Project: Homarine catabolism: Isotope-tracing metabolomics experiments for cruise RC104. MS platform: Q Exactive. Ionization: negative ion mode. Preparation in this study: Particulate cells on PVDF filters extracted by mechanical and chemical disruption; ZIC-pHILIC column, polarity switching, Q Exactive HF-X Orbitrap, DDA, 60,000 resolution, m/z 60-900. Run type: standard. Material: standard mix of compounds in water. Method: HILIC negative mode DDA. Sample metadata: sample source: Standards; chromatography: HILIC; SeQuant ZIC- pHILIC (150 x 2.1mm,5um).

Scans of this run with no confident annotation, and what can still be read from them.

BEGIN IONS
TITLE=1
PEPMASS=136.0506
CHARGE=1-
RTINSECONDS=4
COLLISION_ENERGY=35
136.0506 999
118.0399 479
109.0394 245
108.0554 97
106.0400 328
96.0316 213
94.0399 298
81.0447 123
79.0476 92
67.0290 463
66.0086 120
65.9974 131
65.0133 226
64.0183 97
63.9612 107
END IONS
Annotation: Tentative composition C6H6N3O-. This scan alone may not settle the call.
Peak assignments: 136.0506 = C6H6N3O- (precursor); 118.0399 = C6H4N3- loss of H2O; 109.0394 = C5H5N2O- loss of HCN; 108.0554 = C5H6N3- loss of CO; 106.0400 = C5H4N3- loss of CH2O; 96.0316 = C4H4N2O-•; 94.0399 = C4H4N3- loss of C2H2O; 81.0447 = C4H5N2- loss of C2HNO; 67.0290 = C3H3N2- loss of C3H3NO; 65.9974 = C3NO- loss of C3H6N2; 65.0133 = C3HN2- loss of C3H5NO; 64.0183 = C4H2N- loss of C2H4N2O

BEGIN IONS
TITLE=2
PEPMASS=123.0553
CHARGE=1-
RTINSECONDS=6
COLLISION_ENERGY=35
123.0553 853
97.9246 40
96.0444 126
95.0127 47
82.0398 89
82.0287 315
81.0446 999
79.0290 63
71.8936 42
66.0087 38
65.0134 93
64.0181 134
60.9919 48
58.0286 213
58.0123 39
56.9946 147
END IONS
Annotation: Losses from the precursor: HCN to 96.0444, C2H2O to 81.0446. Low-mass fragments fit 82.0398 C3H4N3-, 82.0287 C4H4NO-, 81.0446 C4H5N2-, 79.0290 C4H3N2-, 64.0181 C4H2N-. No confident formula. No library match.

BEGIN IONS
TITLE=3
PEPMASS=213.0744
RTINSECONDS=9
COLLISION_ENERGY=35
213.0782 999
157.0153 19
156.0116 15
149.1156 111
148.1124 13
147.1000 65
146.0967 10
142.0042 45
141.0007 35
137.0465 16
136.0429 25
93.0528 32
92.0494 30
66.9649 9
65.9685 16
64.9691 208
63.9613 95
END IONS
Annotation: Low-mass fragments fit 92.0494 C6H6N-. No confident formula. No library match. The spectrum may be mixed.

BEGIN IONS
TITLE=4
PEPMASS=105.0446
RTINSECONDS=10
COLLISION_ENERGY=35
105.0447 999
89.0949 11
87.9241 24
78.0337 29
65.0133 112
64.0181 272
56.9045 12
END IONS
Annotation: Losses from the precursor: HCN to 78.0337. Low-mass fragments fit 78.0337 C5H4N-. No confident formula. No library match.

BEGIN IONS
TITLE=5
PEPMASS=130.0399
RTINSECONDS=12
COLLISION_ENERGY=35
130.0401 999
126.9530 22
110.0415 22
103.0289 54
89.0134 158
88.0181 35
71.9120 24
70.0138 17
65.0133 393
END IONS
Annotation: Tentative composition C7H4N3-.
Peak assignments: 130.0401 = C7H4N3- (precursor); 65.0133 = C3HN2- loss of C4H3N

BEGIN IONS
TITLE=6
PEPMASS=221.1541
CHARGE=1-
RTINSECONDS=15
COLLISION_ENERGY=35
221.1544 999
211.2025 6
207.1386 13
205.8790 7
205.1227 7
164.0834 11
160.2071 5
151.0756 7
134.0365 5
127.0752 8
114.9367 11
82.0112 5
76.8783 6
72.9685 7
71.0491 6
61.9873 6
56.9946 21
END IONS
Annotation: Tentative composition C14H21O2-.

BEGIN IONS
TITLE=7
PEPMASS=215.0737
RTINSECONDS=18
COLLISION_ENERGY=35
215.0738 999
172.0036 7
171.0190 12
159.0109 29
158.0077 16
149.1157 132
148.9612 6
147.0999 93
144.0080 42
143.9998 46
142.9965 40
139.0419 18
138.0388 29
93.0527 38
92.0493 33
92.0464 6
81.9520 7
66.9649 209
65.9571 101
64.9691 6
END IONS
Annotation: Losses from the precursor: C4H8 to 159.0109. No confident formula. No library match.

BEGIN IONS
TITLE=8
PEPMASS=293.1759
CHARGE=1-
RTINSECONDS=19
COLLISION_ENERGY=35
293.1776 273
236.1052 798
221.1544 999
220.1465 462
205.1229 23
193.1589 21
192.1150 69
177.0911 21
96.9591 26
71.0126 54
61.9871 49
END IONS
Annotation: Ion formula C17H25O4-; adduct and structure open. This scan alone may not settle the call.

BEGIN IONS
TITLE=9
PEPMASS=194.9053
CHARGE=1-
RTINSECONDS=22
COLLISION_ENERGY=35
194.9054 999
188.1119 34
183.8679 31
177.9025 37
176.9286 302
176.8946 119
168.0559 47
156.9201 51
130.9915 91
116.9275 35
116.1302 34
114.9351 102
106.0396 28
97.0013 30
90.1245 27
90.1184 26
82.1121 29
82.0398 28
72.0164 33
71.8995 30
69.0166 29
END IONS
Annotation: Likely inorganic or metal-containing ion. This scan alone may not settle the call.

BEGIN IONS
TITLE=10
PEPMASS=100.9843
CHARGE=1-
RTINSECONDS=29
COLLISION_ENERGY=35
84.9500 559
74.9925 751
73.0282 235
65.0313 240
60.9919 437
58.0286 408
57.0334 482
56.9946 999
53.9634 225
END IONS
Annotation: Losses from the precursor: CO2 to 56.9946. No confident formula. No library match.

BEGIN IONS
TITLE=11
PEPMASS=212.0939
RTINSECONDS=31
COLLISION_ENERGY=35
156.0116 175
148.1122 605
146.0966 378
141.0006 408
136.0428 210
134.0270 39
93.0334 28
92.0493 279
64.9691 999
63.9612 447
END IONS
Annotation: Low-mass fragments fit 148.1122 C10H14N-, 146.0966 C10H12N-, 92.0493 C6H6N-. No confident formula. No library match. The spectrum may be mixed.

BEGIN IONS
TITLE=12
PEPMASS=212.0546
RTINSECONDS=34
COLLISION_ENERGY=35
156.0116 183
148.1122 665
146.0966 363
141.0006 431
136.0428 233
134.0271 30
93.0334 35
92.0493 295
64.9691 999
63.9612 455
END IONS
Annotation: Tentative composition C9H10NO5-. This spectrum alone may not be enough to confirm it. The spectrum may be mixed.

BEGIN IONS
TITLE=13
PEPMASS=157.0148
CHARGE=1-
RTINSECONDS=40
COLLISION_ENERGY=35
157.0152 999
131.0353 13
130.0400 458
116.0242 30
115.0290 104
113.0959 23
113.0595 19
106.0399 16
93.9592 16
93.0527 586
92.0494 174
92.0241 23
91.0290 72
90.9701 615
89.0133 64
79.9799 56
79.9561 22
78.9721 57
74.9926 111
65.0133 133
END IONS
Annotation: Low-mass fragments fit 92.0494 C6H6N-, 91.0290 C5H3N2-. No confident formula. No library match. The spectrum may be mixed.

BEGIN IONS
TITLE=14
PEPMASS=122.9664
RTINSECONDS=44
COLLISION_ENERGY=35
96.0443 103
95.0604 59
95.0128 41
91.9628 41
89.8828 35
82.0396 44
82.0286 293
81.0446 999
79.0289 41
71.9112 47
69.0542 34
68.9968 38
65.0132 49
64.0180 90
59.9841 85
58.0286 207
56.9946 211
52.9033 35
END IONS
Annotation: No confident formula. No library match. The spectrum may be mixed.

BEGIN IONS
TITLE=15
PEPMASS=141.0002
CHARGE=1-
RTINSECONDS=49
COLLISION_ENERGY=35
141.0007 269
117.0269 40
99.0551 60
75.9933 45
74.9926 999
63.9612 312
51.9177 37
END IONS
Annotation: Tentative composition C6H5O2S-. This scan alone may not settle the call. Some main peaks are unassigned, so the spectrum may be mixed.

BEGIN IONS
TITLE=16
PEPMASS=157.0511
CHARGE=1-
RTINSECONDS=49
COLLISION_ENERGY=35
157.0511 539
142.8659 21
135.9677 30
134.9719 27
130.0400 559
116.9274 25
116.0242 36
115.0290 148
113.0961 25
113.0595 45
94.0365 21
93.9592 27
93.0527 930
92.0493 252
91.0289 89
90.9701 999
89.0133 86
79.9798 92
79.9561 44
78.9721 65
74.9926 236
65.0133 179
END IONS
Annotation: Tentative composition C8H5N4-. This ion alone may not settle the call. The spectrum may be mixed.

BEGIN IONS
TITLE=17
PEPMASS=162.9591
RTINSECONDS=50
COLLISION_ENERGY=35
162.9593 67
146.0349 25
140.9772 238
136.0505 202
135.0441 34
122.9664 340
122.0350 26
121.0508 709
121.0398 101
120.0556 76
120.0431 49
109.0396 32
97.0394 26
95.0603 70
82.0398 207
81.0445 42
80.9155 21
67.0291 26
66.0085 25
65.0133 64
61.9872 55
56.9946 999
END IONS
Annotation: No confident formula. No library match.

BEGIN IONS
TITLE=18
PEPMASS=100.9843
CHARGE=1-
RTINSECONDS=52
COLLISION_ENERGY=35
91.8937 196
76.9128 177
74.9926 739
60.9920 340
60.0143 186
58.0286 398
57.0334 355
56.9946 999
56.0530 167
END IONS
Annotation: Losses from the precursor: CO2 to 56.9946. No confident formula. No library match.

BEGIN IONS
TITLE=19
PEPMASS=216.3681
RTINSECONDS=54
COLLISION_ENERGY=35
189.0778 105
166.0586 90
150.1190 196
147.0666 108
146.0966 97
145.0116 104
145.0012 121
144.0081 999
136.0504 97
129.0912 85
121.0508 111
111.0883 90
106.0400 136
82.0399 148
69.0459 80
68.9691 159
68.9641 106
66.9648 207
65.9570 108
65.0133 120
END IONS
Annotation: No confident formula. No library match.

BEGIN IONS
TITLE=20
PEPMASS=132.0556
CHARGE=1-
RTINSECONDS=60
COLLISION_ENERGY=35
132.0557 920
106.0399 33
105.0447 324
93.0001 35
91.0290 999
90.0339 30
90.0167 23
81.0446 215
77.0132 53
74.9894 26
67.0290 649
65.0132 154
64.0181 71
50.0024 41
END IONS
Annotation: Tentative composition C7H6N3-. This spectrum alone may not be enough to confirm it.
Peak assignments: 132.0557 = C7H6N3- (precursor); 105.0447 = C6H5N2- loss of HCN; 91.0290 = C5H3N2- loss of C2H3N; 77.0132 = C4HN2- loss of C3H5N; 67.0290 = C3H3N2- loss of C4H3N; 65.0132 = C3HN2- loss of C4H5N; 64.0181 = C4H2N- loss of C3H4N2; 50.0024 = C3N- loss of C4H6N2

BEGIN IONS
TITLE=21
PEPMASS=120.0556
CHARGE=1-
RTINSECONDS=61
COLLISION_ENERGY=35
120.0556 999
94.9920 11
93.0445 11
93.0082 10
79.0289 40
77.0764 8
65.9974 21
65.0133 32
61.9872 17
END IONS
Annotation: Losses from the precursor: HCN to 93.0445. Low-mass fragments fit 93.0445 C5H5N2-, 79.0289 C4H3N2-. No confident formula. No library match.

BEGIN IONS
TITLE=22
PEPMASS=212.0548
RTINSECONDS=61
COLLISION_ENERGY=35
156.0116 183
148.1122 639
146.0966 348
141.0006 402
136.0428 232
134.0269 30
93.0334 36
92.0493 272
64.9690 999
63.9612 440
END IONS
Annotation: Tentative composition C9H10NO5-. This spectrum alone may not be enough to confirm it. The spectrum may be mixed.
